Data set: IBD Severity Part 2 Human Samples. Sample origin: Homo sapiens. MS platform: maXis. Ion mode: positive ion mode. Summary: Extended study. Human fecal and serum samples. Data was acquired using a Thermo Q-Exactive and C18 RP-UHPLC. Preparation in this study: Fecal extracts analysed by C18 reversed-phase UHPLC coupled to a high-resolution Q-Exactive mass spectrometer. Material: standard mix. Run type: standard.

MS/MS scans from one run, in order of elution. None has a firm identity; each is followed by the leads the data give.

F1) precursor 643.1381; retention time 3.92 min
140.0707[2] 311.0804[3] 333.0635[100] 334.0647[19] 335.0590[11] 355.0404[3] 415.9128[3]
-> Ion formula probably C24H28N8NaO8S2+. Estimated probability 0.79.

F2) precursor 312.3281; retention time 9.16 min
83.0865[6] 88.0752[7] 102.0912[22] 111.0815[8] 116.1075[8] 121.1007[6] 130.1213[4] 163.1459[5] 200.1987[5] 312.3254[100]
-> Ion formula probably C20H42NO+. This scan alone may not settle the call. Estimated probability 0.74.
Peaks: 83.0865: C6H11+; 88.0752: C4H10NO+; 102.0912: C5H12NO+; 111.0815: C7H11O+; 116.1075: C6H14NO+; 121.1007: C9H13+; 130.1213: C7H16NO+; 163.1459: C12H19+; 200.1987: C12H26NO+; 312.3254: C20H42NO+ precursor
Chance of each structure for C20H41NO [M+H]+: Icosanamide, CCCCCCCCCCCCCCCCCCCC(N)=O, p=0.14; other, p=0.86

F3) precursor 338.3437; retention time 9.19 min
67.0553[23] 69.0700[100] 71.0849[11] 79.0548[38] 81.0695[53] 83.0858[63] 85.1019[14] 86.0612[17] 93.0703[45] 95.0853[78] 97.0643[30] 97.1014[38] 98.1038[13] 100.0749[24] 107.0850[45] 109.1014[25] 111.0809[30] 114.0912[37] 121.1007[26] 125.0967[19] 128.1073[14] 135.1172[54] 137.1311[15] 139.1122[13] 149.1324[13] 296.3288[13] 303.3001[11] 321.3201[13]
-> Probably FA 22:1 amide, C22H43NO, as [M+H]+. Estimated probability 0.83.
Peaks: 67.0553: C5H7+; 69.0700: C5H9+; 71.0849: C5H11+; 79.0548: C6H7+; 81.0695: C6H9+; 83.0858: C6H11+; 85.1019: C6H13+; 86.0612: C4H8NO+; 93.0703: C7H9+; 95.0853: C7H11+; 97.0643: C6H9O+; 97.1014: C7H13+; 100.0749: C5H10NO+; 107.0850: C8H11+; 109.1014: C8H13+; 111.0809: C7H11O+; 114.0912: C6H12NO+; 121.1007: C9H13+; 125.0967: C8H13O+; 128.1073: C7H14NO+; 135.1172: C10H15+; 137.1311: C10H17+; 139.1122: C9H15O+; 149.1324: C11H17+; 296.3288: C20H42N+ (C2H2O lost); 303.3001: C22H39+ (H2O + NH3 lost)

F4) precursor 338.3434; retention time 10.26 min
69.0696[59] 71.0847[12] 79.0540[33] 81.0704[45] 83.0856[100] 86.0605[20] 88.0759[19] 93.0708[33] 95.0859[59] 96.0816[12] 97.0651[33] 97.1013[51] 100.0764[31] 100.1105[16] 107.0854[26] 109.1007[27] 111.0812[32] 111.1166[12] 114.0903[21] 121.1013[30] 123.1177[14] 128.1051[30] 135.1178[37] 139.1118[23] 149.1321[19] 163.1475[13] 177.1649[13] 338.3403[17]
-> Ion formula probably C22H44NO+. Estimated probability 0.84.
Peaks: 69.0696: C5H9+; 71.0847: C5H11+; 79.0540: C6H7+; 81.0704: C6H9+; 83.0856: C6H11+; 86.0605: C4H8NO+; 88.0759: C4H10NO+; 93.0708: C7H9+; 95.0859: C7H11+; 96.0816: C6H10N+; 97.0651: C6H9O+; 97.1013: C7H13+; 100.0764: C5H10NO+; 100.1105: C6H14N+; 107.0854: C8H11+; 109.1007: C8H13+; 111.0812: C7H11O+; 111.1166: C8H15+; 114.0903: C6H12NO+; 121.1013: C9H13+; 123.1177: C9H15+; 128.1051: C7H14NO+; 135.1178: C10H15+; 139.1118: C9H15O+; 149.1321: C11H17+; 163.1475: C12H19+; 177.1649: C13H21+; 338.3403: C22H44NO+ precursor

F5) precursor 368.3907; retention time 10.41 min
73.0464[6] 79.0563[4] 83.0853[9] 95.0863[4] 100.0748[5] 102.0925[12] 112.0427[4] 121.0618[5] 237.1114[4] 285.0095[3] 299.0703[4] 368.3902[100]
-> Ion formula probably C24H50NO+. This scan alone may not settle the call. Estimated probability 0.78.
Peaks: 83.0853: C6H11+; 95.0863: C7H11+; 100.0748: C5H10NO+; 102.0925: C5H12NO+; 368.3902: C24H50NO+ precursor
Chance of each structure for C24H49NO [M+H]+: tetracosanamide, CCCCCCCCCCCCCCCCCCCCCCCC(N)=O, p=0.21; N-dodecyldodecanamide, CCCCCCCCCCCCNC(=O)CCCCCCCCCCC, p=0.04; other, p=0.75

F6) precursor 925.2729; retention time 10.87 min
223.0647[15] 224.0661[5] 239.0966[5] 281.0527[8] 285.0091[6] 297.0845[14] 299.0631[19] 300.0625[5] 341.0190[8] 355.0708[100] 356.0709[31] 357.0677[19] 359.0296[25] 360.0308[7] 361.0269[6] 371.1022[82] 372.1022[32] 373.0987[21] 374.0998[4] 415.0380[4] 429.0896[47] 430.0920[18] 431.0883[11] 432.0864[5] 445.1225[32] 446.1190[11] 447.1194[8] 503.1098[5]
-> Likely siloxane background ion. Estimated probability 0.95.

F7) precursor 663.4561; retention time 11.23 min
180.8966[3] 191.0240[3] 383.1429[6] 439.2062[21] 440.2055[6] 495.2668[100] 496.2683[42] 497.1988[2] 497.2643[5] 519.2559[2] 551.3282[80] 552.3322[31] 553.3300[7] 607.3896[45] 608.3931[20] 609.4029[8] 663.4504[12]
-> [M+H]+ of C42H63O4P, probably Tris(2,4-di-tert-butylphenyl)phosphate, CC(C)(C)c1ccc(OP(=O)(Oc2ccc(C(C)(C)C)cc2C(C)(C)C)Oc2ccc(C(C)(C)C)cc2C(C)(C)C)c(C(C)(C)C)c1. Class: Organic phosphoric acids and derivatives. Estimated probability 0.84.
Peaks: 383.1429: C22H24O4P+; 495.2668: C30H40O4P+; 551.3282: C34H48O4P+; 607.3896: C38H56O4P+ (C4H8 lost); 609.4029: C38H58O4P+ (C4H6 lost); 663.4504: C42H64O4P+ precursor
Chance of each structure for C42H63O4P [M+H]+: Tris(2,4-di-tert-butylphenyl)phosphate, CC(C)(C)c1ccc(OP(=O)(Oc2ccc(C(C)(C)C)cc2C(C)(C)C)Oc2ccc(C(C)(C)C)cc2C(C)(C)C)c(C(C)(C)C)c1, p=0.84; other, p=0.16

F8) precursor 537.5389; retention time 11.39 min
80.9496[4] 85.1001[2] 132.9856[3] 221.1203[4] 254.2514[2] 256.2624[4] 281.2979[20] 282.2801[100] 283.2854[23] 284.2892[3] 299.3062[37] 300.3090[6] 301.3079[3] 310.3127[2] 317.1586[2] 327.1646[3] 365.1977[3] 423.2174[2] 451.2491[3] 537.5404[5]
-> Tentatively N-[2-(hexadecanoylamino)ethyl]hexadecanamide, CCCCCCCCCCCCCCCC(=O)NCCNC(=O)CCCCCCCCCCCCCCC or a related isomer (C34H68N2O2, [M+H]+). Class: Fatty Acyls. Estimated probability 0.67.
Peaks: 282.2801: C18H36NO+; 299.3062: C18H39N2O+
Chance of each structure for C34H68N2O2 [M+H]+: N-[2-(hexadecanoylamino)ethyl]hexadecanamide, CCCCCCCCCCCCCCCC(=O)NCCNC(=O)CCCCCCCCCCCCCCC, p=0.67; other, p=0.33

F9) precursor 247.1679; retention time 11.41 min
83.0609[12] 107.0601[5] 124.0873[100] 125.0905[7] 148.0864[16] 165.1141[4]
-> Ion formula probably C12H19N6+. Estimated probability 0.74.
Peaks: 83.0609: C4H7N2+; 107.0601: C6H7N2+; 124.0873: C6H10N3+; 148.0864: C8H10N3+ (C4H9N3 lost); 165.1141: C8H13N4+ (C4H6N2 lost)

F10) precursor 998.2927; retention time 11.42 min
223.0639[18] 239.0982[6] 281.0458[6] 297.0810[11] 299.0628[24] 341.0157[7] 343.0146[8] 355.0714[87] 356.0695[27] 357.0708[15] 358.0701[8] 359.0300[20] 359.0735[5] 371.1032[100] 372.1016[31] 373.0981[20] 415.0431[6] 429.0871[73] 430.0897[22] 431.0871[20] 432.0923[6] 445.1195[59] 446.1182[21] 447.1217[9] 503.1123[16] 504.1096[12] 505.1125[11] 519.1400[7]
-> Likely siloxane background ion. Estimated probability 0.95.

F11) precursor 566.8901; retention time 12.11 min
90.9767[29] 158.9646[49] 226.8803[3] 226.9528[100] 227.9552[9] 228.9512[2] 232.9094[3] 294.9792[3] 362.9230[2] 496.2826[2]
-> Likely inorganic or metal-containing ion. Estimated probability 0.80.

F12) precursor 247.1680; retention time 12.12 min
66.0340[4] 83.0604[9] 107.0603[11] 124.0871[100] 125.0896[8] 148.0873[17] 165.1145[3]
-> Ion formula probably C12H19N6+. Estimated probability 0.74.
Peaks: 83.0604: C4H7N2+; 107.0603: C6H7N2+; 124.0871: C6H10N3+; 148.0873: C8H10N3+ (C4H9N3 lost)

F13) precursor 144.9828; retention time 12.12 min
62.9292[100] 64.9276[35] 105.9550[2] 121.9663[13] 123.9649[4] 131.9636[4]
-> Likely inorganic or metal-containing ion. Estimated probability 0.80.

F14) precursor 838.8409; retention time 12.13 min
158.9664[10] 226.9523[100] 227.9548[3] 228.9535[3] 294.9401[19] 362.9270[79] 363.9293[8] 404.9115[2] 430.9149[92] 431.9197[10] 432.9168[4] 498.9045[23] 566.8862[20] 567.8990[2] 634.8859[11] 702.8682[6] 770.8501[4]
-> Reads as salt cluster ion (C12H8O20F6Na11+). Estimated probability 0.89.

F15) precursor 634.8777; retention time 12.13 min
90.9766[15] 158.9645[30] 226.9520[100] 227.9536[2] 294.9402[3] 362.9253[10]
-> Likely inorganic or metal-containing ion. Estimated probability 0.80.

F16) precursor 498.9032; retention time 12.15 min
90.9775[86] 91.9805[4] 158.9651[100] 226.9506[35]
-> Reads as salt cluster ion (C7H3O10F6Na6+). Estimated probability 0.96.

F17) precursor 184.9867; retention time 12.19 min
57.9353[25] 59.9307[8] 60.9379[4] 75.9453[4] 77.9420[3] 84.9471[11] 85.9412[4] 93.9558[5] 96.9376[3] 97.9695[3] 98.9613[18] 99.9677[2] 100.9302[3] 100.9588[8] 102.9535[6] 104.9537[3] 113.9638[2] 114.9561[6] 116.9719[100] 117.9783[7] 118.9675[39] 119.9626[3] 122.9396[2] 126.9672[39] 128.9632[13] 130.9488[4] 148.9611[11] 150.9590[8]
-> Likely inorganic or metal-containing ion. Estimated probability 0.80.

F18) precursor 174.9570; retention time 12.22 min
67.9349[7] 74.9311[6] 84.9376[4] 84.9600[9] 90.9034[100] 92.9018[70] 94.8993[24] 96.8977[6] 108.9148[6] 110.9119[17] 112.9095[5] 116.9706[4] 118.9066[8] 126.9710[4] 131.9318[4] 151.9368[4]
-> Likely inorganic or metal-containing ion. Estimated probability 0.80.

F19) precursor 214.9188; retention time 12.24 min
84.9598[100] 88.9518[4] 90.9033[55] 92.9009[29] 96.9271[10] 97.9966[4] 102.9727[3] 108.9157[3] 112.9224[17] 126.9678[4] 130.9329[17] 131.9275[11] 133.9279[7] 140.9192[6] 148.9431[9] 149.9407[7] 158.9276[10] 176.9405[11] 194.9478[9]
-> Likely inorganic or metal-containing ion. Estimated probability 0.80.
